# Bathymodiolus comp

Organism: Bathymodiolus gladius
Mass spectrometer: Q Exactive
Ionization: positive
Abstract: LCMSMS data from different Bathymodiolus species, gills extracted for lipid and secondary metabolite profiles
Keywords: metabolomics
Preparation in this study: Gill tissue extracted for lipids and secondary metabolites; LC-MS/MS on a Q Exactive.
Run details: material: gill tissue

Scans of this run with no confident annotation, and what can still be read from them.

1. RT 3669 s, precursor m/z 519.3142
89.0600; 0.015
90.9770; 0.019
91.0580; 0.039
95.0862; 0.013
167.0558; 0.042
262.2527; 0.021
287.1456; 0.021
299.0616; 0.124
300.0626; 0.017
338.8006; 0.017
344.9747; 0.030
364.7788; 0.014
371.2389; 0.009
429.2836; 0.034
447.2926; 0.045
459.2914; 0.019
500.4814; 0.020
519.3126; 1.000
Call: Reads as siloxane background ion. Estimated probability 0.95.

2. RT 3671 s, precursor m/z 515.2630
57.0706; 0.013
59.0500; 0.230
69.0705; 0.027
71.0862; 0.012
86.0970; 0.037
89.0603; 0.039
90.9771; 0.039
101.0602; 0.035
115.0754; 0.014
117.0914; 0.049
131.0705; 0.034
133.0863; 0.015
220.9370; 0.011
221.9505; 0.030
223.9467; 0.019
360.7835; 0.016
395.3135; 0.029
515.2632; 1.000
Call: By mass alone: 133.0863 C6H13O3+, 131.0705 C6H11O3+, 117.0914 C6H13O2+, 115.0754 C6H11O2+, 101.0602 C5H9O2+, 89.0603 C4H9O2+, 86.0970 C5H12N+, 71.0862 C5H11+, 69.0705 C5H9+.

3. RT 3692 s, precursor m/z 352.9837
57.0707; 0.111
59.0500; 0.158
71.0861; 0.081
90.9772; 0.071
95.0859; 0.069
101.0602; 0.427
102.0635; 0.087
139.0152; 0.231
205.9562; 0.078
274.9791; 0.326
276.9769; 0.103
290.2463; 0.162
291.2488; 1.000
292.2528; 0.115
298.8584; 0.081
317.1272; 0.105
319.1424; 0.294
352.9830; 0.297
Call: By mass alone: 101.0602 C5H9O2+, 95.0859 C7H11+, 71.0861 C5H11+.

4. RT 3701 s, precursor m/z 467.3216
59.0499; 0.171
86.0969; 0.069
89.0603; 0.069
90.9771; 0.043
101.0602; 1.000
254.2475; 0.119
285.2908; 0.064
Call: Ion C23H47O9+, likely [M+H]+ of C23H46O9; structure open. Estimated probability 0.82.
Structure candidates for C23H46O9 [M+H]+, most likely first: CC(=O)OC(C)COC(C)COC(C)COC(C)COC(C)COC(C)COC(C)CO (in silico) 7% | CC(=O)OCC(C)OCC(C)OCC(C)OCC(C)OCC(C)OCC(C)OCC(C)O (in silico) 3% | other 90%
Peaks: 101.0602: C5H9O2+ | 89.0603: C4H9O2+ | 59.0499: C3H7O+

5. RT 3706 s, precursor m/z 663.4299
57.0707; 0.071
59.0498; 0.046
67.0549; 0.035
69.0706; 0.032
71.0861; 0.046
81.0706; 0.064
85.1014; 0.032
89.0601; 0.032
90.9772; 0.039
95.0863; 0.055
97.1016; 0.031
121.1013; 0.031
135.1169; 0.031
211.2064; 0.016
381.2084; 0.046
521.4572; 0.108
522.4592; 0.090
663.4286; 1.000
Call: By mass alone: 135.1169 C10H15+, 121.1013 C9H13+, 97.1016 C7H13+, 95.0863 C7H11+, 89.0601 C4H9O2+, 85.1014 C6H13+, 81.0706 C6H9+, 71.0861 C5H11+, 69.0706 C5H9+, 67.0549 C5H7+, 59.0498 C3H7O+.

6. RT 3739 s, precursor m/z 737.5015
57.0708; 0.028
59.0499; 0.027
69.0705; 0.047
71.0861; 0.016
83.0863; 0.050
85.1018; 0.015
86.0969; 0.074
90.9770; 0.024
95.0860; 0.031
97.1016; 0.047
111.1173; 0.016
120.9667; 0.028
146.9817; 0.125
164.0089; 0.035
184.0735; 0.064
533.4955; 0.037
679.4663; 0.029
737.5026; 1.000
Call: By mass alone: 111.1173 C8H15+, 97.1016 C7H13+, 95.0860 C7H11+, 86.0969 C5H12N+, 85.1018 C6H13+, 83.0863 C6H11+, 71.0861 C5H11+, 69.0705 C5H9+.

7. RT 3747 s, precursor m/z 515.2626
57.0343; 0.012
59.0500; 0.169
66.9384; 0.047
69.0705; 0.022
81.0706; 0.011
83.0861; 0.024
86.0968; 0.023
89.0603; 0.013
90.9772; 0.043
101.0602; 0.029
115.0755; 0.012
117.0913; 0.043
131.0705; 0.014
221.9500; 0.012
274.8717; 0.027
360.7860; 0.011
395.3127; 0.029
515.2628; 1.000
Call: By mass alone: 131.0705 C6H11O3+, 117.0913 C6H13O2+, 115.0755 C6H11O2+, 101.0602 C5H9O2+, 89.0603 C4H9O2+, 86.0968 C5H12N+, 83.0861 C6H11+, 81.0706 C6H9+, 69.0705 C5H9+.

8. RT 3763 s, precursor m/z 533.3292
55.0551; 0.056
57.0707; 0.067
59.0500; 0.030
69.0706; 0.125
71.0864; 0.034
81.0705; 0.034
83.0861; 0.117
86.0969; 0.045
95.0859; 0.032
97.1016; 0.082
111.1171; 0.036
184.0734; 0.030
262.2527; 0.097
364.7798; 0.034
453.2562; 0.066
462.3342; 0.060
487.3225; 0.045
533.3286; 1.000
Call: By mass alone: 111.1171 C8H15+, 97.1016 C7H13+, 95.0859 C7H11+, 86.0969 C5H12N+, 83.0861 C6H11+, 81.0705 C6H9+, 69.0706 C5H9+.

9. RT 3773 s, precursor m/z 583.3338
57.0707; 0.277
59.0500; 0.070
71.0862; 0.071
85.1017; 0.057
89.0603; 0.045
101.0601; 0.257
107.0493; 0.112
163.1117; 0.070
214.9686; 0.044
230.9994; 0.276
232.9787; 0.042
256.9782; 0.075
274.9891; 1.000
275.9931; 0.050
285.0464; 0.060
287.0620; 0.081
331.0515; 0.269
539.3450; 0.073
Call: By mass alone: 107.0493 C7H7O+, 101.0601 C5H9O2+, 85.1017 C6H13+, 71.0862 C5H11+.

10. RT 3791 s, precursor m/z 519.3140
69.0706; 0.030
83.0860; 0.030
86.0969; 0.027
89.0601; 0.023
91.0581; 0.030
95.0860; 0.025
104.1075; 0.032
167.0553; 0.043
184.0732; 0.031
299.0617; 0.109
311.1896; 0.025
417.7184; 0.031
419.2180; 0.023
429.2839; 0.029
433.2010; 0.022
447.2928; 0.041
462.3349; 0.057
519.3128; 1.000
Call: By mass alone: 104.1075 C5H14NO+, 95.0860 C7H11+, 89.0601 C4H9O2+, 86.0969 C5H12N+, 83.0860 C6H11+, 69.0706 C5H9+.

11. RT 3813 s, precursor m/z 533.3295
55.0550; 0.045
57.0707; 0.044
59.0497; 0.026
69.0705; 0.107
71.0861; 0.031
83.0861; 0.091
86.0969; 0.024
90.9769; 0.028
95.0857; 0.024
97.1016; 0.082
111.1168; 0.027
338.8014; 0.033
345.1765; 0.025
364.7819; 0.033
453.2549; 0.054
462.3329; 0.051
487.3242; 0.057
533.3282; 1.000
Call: By mass alone: 111.1168 C8H15+, 97.1016 C7H13+, 95.0857 C7H11+, 86.0969 C5H12N+, 83.0861 C6H11+, 71.0861 C5H11+, 69.0705 C5H9+, 59.0497 C3H7O+.

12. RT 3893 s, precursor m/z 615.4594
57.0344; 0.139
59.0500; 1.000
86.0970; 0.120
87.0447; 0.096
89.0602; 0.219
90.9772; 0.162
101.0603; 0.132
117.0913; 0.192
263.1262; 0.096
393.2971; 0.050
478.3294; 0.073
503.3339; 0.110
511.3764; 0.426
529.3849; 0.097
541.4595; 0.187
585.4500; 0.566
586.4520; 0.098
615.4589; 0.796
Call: Neutral losses: CH2O to 585.4500. By mass alone: 117.0913 C6H13O2+, 101.0603 C5H9O2+, 89.0602 C4H9O2+, 87.0447 C4H7O2+, 86.0970 C5H12N+.

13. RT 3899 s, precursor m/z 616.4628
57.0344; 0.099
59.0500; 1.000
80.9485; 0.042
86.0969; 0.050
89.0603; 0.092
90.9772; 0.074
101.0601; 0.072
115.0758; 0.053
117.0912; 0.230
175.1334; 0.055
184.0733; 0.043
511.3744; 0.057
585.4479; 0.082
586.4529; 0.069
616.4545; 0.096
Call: [M+NH4]+ of C30H62O11, probably PPG (10), CC(O)COC(C)COC(C)COC(C)COC(C)COC(C)COC(C)COC(C)COC(C)COC(C)CO. Estimated probability 0.83.
Structure candidates for C30H62O11 [M+NH4]+, most likely first: PPG (10), CC(O)COC(C)COC(C)COC(C)COC(C)COC(C)COC(C)COC(C)COC(C)COC(C)CO 83% | other 17%
Peaks: 175.1334: C9H19O3+ | 117.0912: C6H13O2+ | 115.0758: C6H11O2+ | 101.0601: C5H9O2+ | 89.0603: C4H9O2+ | 59.0500: C3H7O+ | 57.0344: C3H5O+

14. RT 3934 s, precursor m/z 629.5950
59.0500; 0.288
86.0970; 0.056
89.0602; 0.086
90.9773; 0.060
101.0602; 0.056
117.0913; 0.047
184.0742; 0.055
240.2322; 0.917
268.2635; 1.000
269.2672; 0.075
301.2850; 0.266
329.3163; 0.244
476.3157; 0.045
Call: By mass alone: 101.0602 C5H9O2+, 89.0602 C4H9O2+, 86.0970 C5H12N+.

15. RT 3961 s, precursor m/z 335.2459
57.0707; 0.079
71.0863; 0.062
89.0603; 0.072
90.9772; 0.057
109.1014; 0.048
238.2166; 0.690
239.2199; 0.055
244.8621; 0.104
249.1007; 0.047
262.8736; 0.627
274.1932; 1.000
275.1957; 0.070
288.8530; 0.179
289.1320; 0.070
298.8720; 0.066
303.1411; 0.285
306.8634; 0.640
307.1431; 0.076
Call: By mass alone: 89.0603 C4H9O2+, 71.0863 C5H11+.

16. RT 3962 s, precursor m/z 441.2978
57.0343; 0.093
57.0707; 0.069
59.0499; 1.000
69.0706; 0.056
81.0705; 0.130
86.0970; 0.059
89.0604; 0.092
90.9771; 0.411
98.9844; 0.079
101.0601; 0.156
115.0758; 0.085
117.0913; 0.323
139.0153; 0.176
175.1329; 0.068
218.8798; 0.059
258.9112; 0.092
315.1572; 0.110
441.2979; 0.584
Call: Tentatively Diisononyl phthalate, CC(C)CCCCCCOC(=O)c1ccccc1C(=O)OCCCCCCC(C)C or a related isomer (C26H42O4, [M+Na]+). Estimated probability 0.54.
Structure candidates for C26H42O4 [M+Na]+, most likely first: Diisononyl phthalate, CC(C)CCCCCCOC(=O)c1ccccc1C(=O)OCCCCCCC(C)C 54% | Dinonyl phthalate, CCCCCCCCCOC(=O)c1ccccc1C(=O)OCCCCCCCCC 8% | Bis(3,5,5-trimethylhexyl) phthalate, CC(CCOC(=O)c1ccccc1C(=O)OCCC(C)CC(C)(C)C)CC(C)(C)C 7% | other 31%
Peaks: 441.2979: C26H42NaO4+ (precursor) | 315.1572: C17H24NaO4+ (loss of C9H18) | 175.1329: C9H19O3+ | 117.0913: C6H13O2+ | 115.0758: C6H11O2+ | 101.0601: C5H9O2+ | 81.0705: C6H9+ | 69.0706: C5H9+ | 59.0499: C3H7O+ | 57.0707: C4H9+ | 57.0343: C3H5O+

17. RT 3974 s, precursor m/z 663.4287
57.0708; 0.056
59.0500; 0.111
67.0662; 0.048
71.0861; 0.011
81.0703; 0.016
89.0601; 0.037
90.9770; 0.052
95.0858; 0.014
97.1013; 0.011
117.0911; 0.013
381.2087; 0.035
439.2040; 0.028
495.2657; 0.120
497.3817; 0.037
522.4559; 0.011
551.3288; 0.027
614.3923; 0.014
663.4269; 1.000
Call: By mass alone: 117.0911 C6H13O2+, 97.1013 C7H13+, 95.0858 C7H11+, 89.0601 C4H9O2+, 81.0703 C6H9+, 71.0861 C5H11+.

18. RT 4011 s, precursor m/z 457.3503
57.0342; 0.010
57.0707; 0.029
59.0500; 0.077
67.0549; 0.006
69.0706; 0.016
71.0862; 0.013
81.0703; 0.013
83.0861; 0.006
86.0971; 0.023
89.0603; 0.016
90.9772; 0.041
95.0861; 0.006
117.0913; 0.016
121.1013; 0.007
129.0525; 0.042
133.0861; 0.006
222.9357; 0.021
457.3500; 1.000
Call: By mass alone: 133.0861 C6H13O3+, 121.1013 C9H13+, 117.0913 C6H13O2+, 95.0861 C7H11+, 89.0603 C4H9O2+, 86.0971 C5H12N+, 83.0861 C6H11+, 81.0703 C6H9+, 71.0862 C5H11+, 69.0706 C5H9+, 67.0549 C5H7+, 57.0342 C3H5O+.

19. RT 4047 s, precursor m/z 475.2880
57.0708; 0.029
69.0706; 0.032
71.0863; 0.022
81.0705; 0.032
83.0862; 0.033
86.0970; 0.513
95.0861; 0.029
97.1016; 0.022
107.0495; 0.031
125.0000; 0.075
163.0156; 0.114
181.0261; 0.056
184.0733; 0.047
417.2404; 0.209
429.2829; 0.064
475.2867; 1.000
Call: Neutral losses: CH2O2 to 429.2829. By mass alone: 107.0495 C7H7O+, 95.0861 C7H11+, 86.0970 C5H12N+, 83.0862 C6H11+, 81.0705 C6H9+, 69.0706 C5H9+.

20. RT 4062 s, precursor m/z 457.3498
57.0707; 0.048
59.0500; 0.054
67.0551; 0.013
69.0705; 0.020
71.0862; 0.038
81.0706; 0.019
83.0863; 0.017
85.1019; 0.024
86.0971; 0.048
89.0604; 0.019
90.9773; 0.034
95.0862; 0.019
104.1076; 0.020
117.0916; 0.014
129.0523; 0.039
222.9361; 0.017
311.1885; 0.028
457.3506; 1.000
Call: By mass alone: 117.0916 C6H13O2+, 104.1076 C5H14NO+, 95.0862 C7H11+, 89.0604 C4H9O2+, 86.0971 C5H12N+, 85.1019 C6H13+, 83.0863 C6H11+, 81.0706 C6H9+, 71.0862 C5H11+, 69.0705 C5H9+.

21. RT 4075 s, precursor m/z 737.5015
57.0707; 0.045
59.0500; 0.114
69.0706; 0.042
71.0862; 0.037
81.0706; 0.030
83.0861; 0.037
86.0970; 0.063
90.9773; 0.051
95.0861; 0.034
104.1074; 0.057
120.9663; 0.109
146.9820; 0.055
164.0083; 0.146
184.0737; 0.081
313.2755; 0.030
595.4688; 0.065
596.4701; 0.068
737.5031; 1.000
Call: By mass alone: 104.1074 C5H14NO+, 95.0861 C7H11+, 86.0970 C5H12N+, 83.0861 C6H11+, 81.0706 C6H9+, 71.0862 C5H11+, 69.0706 C5H9+.

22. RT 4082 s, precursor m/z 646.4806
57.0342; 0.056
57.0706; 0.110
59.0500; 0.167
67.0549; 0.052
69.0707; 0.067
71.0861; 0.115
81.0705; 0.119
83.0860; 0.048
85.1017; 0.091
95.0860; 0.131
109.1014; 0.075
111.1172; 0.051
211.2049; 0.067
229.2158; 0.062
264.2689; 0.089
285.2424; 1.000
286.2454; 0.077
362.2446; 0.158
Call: Best ion formula, uncertain: C35H69NO7P+. Estimated probability 0.74.
Peaks: 285.2424: C17H33O3+ | 264.2689: C18H34N+ | 111.1172: C8H15+ | 109.1014: C8H13+ | 95.0860: C7H11+ | 85.1017: C6H13+ | 83.0860: C6H11+ | 81.0705: C6H9+ | 71.0861: C5H11+ | 69.0707: C5H9+ | 67.0549: C5H7+ | 59.0500: C3H7O+ | 57.0706: C4H9+ | 57.0342: C3H5O+

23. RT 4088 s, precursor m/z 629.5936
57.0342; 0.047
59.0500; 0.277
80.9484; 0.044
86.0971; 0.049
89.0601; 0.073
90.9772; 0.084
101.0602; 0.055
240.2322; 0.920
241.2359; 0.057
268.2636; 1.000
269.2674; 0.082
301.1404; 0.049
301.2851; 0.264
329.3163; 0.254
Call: By mass alone: 101.0602 C5H9O2+, 89.0601 C4H9O2+.

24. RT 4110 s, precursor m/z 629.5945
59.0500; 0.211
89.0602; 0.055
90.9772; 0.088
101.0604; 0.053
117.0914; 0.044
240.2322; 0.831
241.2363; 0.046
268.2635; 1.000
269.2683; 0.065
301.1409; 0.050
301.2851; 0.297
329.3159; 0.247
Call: By mass alone: 101.0604 C5H9O2+, 89.0602 C4H9O2+.

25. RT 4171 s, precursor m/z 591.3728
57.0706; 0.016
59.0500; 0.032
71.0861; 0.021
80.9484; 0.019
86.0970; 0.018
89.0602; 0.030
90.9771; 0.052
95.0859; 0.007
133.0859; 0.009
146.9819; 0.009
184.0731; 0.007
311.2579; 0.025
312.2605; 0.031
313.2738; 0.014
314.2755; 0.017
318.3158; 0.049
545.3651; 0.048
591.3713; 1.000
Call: By mass alone: 133.0859 C6H13O3+, 95.0859 C7H11+, 89.0602 C4H9O2+, 86.0970 C5H12N+, 71.0861 C5H11+.
